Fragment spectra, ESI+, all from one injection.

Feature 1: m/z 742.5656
1) 104.1102;2
2) 111.1164;2
3) 124.9963;5
4) 146.9790;4
5) 149.1713;2
6) 184.0716;100 <C5H15NO4P+>
7) 185.0757;5
8) 219.2146;2
9) 308.3025;3
10) 313.2710;2
11) 337.2722;2
12) 341.3012;2
13) 599.4979;4 <C39H67O4+>
14) 601.5209;3
15) 603.5342;13 <C39H71O4+>
16) 604.5449;4
17) 605.5499;11 <C39H73O4+>
18) 682.4711;5
19) 683.5013;3
20) 742.5625;4
Annotation: C42H81NO7P+; most likely C42H80NO7P as [M+H]+. No structure assigned. Confidence 0.90. It comes off at 8.1 min.

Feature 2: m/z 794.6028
1) 146.9797;6
2) 159.1467;3
3) 175.1459;3
4) 184.0719;100 <C5H15NO4P+>
5) 185.0715;10
6) 186.0751;5
7) 225.1770;3
8) 249.1306;3
9) 259.2917;3
10) 273.0582;3
11) 307.3067;3
12) 311.3204;3
13) 321.3259;3
14) 342.3007;3
15) 354.3047;4
16) 355.2908;3
17) 366.1453;5
18) 389.3126;3
19) 407.3640;4
20) 447.3095;3
21) 493.3793;3
22) 510.6028;3
23) 536.4311;6
24) 537.5136;4
25) 605.5544;9
26) 606.5528;13 <C35H77NO4P+>
27) 607.5603;7 <C39H75O4+>
28) 617.5138;3
29) 651.5398;5
30) 652.5522;3
31) 657.5689;3
32) 714.4453;3
33) 735.5246;6 <C43H76O7P+>
34) 736.5440;4
35) 792.5916;6
36) 794.6079;9 <precursor>
Annotation: Likely the lipid PC O-38:5 (C46H84NO7P, [M+H]+). Confidence 0.74. It comes off at 8.2 min.

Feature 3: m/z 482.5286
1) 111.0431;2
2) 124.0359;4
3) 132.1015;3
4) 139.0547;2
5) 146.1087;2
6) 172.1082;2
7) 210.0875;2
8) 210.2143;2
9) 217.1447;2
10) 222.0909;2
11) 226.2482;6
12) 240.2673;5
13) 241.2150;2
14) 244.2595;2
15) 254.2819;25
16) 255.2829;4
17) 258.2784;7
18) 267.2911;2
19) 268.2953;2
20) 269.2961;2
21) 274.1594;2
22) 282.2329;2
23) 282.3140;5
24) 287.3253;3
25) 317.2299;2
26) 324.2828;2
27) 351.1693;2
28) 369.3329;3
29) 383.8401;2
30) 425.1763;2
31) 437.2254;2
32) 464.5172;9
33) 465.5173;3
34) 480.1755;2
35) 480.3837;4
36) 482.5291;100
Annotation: Neutral losses: H2O to 464.5172. Candidate ion formulas, none certain: C32H68NO+ (40% of fragment height). Top candidate: [M+H]+ of C32H67NO. Under C32H68NO+: fragments: 464.5172 C32H66N+, 282.3140 C19H40N+, 258.2784 C16H36NO+, 254.2819 C17H36N+, 240.2673 C16H34N+. It comes off at 8.6 min.

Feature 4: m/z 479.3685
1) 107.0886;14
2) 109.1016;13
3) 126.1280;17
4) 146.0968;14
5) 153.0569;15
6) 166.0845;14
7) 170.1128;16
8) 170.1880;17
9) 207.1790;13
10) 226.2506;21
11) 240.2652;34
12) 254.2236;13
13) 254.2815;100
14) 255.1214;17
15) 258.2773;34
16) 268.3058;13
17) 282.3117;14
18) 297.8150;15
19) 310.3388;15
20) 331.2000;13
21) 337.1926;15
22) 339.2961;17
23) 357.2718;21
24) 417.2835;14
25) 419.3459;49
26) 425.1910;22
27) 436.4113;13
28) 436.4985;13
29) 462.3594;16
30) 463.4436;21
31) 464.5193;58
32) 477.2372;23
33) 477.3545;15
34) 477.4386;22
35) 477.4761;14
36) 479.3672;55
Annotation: Small ions: 146.0968 C10H12N+, 126.1280 C8H16N+, 109.1016 C8H13+. It comes off at 8.7 min.

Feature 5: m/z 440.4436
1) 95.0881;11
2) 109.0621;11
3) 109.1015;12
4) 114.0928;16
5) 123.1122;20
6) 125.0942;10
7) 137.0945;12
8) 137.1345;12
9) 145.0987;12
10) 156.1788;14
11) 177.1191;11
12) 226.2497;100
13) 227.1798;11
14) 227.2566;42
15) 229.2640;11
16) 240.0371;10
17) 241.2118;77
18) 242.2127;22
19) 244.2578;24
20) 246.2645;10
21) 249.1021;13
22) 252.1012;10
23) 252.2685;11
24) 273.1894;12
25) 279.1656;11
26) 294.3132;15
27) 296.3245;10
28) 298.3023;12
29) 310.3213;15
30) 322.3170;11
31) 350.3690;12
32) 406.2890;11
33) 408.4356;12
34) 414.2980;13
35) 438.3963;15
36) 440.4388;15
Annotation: Tentative composition C28H58NO2+. Much of the strong signal is not assigned to this ion. It comes off at 8.9 min.

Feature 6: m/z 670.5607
1) 95.0853;12 <C7H11+>
2) 109.0976;13
3) 113.0994;10
4) 135.1193;10
5) 181.0219;10
6) 181.1503;10
7) 211.1670;11 <C13H23O2+>
8) 219.1652;10
9) 239.1575;10
10) 243.2084;13 <C18H27+>
11) 261.2177;29
12) 263.2350;18 <C18H31O+>
13) 264.2372;10
14) 264.2611;10
15) 321.2407;9 <C20H33O3+>
16) 335.2212;10 <C20H31O4+>
17) 335.2488;18
18) 337.2738;100 <C21H37O3+>
19) 338.2810;29 <C24H36N+>
20) 355.2754;9
21) 357.3475;10
22) 365.2599;11
23) 413.2636;11
24) 447.3789;11
25) 476.3828;9
26) 482.4286;11
27) 532.5297;9
28) 545.4660;10
29) 599.5009;44 <C39H67O4+>
30) 600.5041;34
31) 601.5103;21
32) 601.7540;10
33) 617.5209;26
34) 620.5294;10
35) 622.3196;12
36) 632.6282;11
Annotation: Tentative composition C39H76NO7+. Confidence 0.74. It comes off at 9.4 min.

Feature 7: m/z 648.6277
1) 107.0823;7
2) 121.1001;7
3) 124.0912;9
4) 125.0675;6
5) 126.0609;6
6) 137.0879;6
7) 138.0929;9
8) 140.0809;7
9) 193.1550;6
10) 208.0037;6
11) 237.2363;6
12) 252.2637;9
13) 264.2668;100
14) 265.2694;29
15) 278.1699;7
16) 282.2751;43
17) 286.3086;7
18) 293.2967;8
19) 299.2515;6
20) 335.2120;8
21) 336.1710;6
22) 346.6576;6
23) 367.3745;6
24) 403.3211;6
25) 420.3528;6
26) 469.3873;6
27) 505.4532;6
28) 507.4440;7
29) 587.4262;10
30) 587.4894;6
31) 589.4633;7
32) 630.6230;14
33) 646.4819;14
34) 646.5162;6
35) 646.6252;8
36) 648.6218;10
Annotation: C42H82NO3+; most likely C42H81NO3 as [M+H]+. No structure assigned. It comes off at 9.8 min.

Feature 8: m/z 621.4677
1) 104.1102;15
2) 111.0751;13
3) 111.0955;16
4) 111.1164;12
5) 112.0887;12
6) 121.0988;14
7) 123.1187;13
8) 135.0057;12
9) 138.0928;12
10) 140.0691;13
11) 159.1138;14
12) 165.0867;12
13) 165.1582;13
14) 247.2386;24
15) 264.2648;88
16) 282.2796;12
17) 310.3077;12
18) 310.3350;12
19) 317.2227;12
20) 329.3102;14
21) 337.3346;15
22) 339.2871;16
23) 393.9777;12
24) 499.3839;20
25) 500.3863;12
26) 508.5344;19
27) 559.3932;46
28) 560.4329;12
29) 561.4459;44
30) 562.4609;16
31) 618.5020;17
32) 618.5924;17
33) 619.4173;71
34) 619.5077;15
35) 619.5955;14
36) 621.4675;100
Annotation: Neutral losses: C2H4O2 to 561.4459. Small ions: 111.1164 C8H15+. It comes off at 9.8 min.

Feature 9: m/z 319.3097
1) 91.0554;4
2) 97.0638;3
3) 107.0557;4
4) 108.0679;3
5) 109.0756;9 <C6H9N2+>
6) 110.0858;12
7) 121.0739;4
8) 122.0842;11 <C7H10N2+•>
9) 123.0907;100 <C7H11N2+>
10) 124.0910;5
11) 134.0927;4
12) 135.0929;4
13) 136.0973;9
14) 137.1085;4
15) 149.1023;4
16) 151.1202;5
17) 178.1445;3
18) 213.1086;9
19) 219.1826;4
20) 228.1157;3
21) 236.2241;4
22) 239.0864;5
23) 250.2519;3
24) 262.2352;4
25) 274.2551;3
26) 276.2504;4
27) 291.2798;5 <C19H35N2+>
28) 302.2915;4
29) 303.1285;4
30) 304.2814;15
31) 305.2892;4
32) 307.0487;3
33) 310.0518;3
34) 317.1310;3
35) 317.2089;3
36) 319.3111;66 <precursor>
Annotation: C21H39N2+; most likely C21H38N2 as [M+H]+. No structure assigned. A better scan would help confirm this. Confidence 0.74. It comes off at 9.9 min.

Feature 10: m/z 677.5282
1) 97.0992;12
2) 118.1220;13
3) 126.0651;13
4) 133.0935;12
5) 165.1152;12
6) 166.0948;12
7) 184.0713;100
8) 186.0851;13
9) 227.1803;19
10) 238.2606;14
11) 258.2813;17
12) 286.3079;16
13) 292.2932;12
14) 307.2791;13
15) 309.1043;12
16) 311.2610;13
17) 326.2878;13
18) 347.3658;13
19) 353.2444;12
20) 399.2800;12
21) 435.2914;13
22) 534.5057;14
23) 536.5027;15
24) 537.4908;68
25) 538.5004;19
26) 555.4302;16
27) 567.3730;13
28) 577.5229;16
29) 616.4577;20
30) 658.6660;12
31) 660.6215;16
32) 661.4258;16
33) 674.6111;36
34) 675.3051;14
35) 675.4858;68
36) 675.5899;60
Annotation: Small ions: 126.0651 C5H8N3O+, 118.1220 C6H16NO+. It comes off at 10.2 min.

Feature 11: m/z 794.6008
1) 125.0011;10
2) 142.0788;10
3) 158.0903;8
4) 165.1113;8 <C7H17O4+>
5) 166.0950;8
6) 184.0737;45
7) 185.0707;15
8) 202.1118;8
9) 223.8814;8
10) 227.0964;8
11) 289.2127;8
12) 307.2129;9
13) 479.8864;8
14) 497.2333;8
15) 503.3114;8 <C26H48O7P+>
16) 508.5446;100 <C34H70NO+>
17) 508.6203;17
18) 509.5514;31
19) 522.5861;13
20) 605.5545;16 <C42H71NO+•>
21) 622.3105;8
22) 653.5906;8
23) 700.5765;8 <C44H79NO3P+>
24) 725.5654;11
25) 726.5479;20 <C42H79O7P+•>
26) 735.6370;9
27) 780.5415;9
28) 790.5396;8
29) 790.6233;11
30) 790.6616;11
31) 791.5187;12
32) 791.5792;17
33) 791.6438;9
34) 792.5745;11
35) 792.7127;8
36) 794.6016;39 <precursor>
Annotation: Likely the lipid PC O-38:5 (C46H84NO7P, [M+H]+). Confidence 0.74. It comes off at 10.2 min.

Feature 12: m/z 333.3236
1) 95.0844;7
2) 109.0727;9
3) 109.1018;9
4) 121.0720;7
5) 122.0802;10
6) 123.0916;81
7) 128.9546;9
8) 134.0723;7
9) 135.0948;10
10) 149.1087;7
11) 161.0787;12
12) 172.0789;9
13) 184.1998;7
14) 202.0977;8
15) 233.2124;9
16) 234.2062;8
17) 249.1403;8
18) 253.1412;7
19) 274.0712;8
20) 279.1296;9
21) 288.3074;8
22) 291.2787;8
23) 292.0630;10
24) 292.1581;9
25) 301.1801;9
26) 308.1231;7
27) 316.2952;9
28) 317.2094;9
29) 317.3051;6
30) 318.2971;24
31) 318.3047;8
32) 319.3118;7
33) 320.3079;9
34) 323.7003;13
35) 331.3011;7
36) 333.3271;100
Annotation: Tentative composition C22H41N2+. It comes off at 10.3 min.

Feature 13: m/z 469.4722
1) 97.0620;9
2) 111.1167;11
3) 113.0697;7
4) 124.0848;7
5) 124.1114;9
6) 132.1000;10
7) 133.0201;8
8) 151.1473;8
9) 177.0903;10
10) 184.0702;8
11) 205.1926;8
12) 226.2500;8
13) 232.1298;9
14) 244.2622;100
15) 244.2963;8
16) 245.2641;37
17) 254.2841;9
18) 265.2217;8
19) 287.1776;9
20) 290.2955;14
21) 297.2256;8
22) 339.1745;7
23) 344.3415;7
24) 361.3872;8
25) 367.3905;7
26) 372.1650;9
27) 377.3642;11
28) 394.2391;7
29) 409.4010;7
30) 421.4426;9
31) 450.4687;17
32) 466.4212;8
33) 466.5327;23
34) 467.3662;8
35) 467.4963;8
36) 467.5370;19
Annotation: Small ions: 151.1473 C11H19+, 124.1114 C8H14N+, 111.1167 C8H15+. It comes off at 10.4 min.

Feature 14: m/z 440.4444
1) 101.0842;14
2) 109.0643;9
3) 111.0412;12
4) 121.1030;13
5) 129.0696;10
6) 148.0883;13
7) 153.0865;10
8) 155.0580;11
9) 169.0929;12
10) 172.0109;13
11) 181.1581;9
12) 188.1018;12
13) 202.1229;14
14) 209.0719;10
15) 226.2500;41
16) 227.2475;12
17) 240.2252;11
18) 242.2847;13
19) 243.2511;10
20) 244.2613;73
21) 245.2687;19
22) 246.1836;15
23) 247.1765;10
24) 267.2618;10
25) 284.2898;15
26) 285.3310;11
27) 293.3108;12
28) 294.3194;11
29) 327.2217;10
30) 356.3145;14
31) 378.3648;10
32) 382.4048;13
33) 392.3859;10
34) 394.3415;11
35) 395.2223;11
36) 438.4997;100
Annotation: Tentative composition C28H58NO2+. Much of the strong signal is not assigned to this ion. It comes off at 10.5 min.

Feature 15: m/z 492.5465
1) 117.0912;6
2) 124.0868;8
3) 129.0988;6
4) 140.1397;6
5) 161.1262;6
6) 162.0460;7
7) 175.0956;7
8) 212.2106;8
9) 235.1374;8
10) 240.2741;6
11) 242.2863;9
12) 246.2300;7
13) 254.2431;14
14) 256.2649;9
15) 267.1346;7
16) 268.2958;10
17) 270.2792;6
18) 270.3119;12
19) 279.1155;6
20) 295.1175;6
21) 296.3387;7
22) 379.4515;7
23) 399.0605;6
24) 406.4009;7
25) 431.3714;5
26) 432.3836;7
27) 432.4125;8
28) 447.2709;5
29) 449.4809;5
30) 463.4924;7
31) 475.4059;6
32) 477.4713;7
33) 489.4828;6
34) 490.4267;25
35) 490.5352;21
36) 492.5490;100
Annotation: Tentative composition C34H70N+. This ion alone may not settle the call. It comes off at 11.0 min.

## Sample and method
Source: Homo sapiens
MS platform: maXis
Material: cystic fibrosis sputum
Treatment: culture in medium at set pH
Dose: pH 6.5
Clinical group: cystic fibrosis
Data set: WinCF pH Experiment Dec 2015
